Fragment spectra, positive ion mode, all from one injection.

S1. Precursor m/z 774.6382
184.0770 -> 1.000 (C12H10NO+)
589.6326 -> 0.021
633.6183 -> 0.209 (C42H81O3+)
Annotation: Best ion formula, uncertain: C44H89NO7P+. Another ion of the same compound would help confirm this. tR 1400 s.

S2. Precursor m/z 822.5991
91.0541 -> 0.104 (C7H7+)
93.0699 -> 0.082 (C7H9+)
95.0855 -> 0.156 (C7H11+)
97.1012 -> 0.079 (C7H13+)
105.0699 -> 0.086 (C8H9+)
107.0856 -> 0.075 (C8H11+)
109.1013 -> 0.102 (C8H13+)
119.0858 -> 0.141 (C9H11+)
121.1014 -> 0.124 (C9H13+)
131.0859 -> 0.073 (C10H11+)
133.1015 -> 0.110 (C10H13+)
135.1172 -> 0.098 (C10H15+)
184.0737 -> 1.000 (C5H15NO4P+)
203.1799 -> 0.155 (C15H23+)
321.3159 -> 0.133 (C22H41O+)
330.2800 -> 0.121 (C22H36NO+)
395.3529 -> 0.914 (C25H47O3+)
681.5829 -> 0.956 (C45H77O4+)
Annotation: Best ion formula, uncertain: C47H85NO8P+. Class: Glycerophospholipids. tR 1374 s.

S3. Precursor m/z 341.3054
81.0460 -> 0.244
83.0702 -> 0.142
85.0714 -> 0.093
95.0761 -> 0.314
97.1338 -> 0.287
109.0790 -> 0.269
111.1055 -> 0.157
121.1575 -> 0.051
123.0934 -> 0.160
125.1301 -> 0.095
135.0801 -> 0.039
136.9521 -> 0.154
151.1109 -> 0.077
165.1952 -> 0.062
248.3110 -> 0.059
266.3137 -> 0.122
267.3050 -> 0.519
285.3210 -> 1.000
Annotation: The ion is C21H41O3+. This scan alone may not settle the call. Some main peaks are unassigned, so the spectrum may be mixed. tR 1428 s.

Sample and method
Organism: Homo sapiens
MS platform: LTQ Orbitrap Velos
Run details: method: positive ion mode lipidomics, LC-MS/MS; time: 72 h; material: cultured cells (lipid extract); strain: Huh7 cell line; dose: 30 uM
Title: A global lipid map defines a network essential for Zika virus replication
